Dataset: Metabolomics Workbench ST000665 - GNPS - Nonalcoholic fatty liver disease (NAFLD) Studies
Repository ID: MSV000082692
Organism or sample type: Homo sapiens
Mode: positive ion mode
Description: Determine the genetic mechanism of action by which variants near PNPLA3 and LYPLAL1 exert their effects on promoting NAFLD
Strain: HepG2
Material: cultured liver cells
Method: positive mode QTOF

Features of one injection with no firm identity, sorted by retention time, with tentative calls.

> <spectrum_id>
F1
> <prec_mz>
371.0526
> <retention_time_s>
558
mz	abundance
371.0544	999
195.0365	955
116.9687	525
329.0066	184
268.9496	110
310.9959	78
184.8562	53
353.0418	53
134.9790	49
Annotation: Likely metal adduct ion. Confidence 0.78.

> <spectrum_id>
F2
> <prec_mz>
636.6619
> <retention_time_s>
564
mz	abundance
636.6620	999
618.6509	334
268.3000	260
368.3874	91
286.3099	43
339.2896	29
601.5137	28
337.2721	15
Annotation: Tentatively N-[(2S,3R)-3-hydroxyoctadecan-2-yl]tetracosanamide, CCCCCCCCCCCCCCCCCCCCCCCC(=O)NC(C)C(O)CCCCCCCCCCCCCCC or a related isomer (C42H85NO2, [M+H]+). Confidence 0.53.
Possible structures for C42H85NO2 [M+H]+ (probability): N-[(2S,3R)-3-hydroxyoctadecan-2-yl]tetracosanamide, CCCCCCCCCCCCCCCCCCCCCCCC(=O)NC(C)C(O)CCCCCCCCCCCCCCC 0.53 | N-(1-hydroxyoctadecan-2-yl)tetracosanamide, CCCCCCCCCCCCCCCCCCCCCCCC(=O)NC(CO)CCCCCCCCCCCCCCCC 0.05 | not listed 0.42
Annotated peaks: 636.6620 = C42H86NO2+ (precursor) | 618.6509 = C42H84NO+ (loss of H2O) | 368.3874 = C24H50NO+ | 286.3099 = C18H40NO+ | 268.3000 = C18H38N+

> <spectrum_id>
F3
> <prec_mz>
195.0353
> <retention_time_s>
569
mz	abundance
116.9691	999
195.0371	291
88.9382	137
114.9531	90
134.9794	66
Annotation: Likely inorganic or metal-containing ion. Confidence 0.80.

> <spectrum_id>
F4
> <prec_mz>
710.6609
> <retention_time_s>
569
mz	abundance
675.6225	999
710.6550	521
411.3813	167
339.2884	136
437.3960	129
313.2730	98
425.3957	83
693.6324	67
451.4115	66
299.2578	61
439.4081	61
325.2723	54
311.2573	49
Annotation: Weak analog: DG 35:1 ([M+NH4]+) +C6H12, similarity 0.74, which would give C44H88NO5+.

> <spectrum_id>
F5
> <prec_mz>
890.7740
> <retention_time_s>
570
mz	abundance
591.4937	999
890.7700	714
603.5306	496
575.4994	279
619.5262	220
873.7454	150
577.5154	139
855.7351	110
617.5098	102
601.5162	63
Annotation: Tentative composition C55H102NO7+. What was isolated is the M+2 isotope of that ion.

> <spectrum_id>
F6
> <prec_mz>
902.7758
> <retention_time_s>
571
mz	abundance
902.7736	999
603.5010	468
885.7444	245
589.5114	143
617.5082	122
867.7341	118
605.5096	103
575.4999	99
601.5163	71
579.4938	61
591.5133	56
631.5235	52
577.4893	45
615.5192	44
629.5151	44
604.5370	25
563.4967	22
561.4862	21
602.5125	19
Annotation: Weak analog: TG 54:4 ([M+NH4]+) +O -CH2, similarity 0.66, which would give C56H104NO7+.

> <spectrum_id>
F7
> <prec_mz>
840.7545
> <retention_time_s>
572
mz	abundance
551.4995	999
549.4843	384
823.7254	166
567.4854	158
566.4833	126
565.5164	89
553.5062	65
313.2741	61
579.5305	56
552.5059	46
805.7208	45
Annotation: Tentative composition C51H100NO7+. What was isolated is the M+2 isotope of that ion.

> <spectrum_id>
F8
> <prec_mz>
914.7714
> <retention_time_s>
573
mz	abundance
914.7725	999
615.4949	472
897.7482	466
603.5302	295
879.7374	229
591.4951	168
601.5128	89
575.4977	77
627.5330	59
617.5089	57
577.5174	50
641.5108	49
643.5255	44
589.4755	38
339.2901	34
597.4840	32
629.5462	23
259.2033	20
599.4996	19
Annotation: Losses from the precursor: NH3 to 897.7482, H2O + NH3 to 879.7374. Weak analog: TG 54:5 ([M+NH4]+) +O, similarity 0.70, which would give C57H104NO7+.
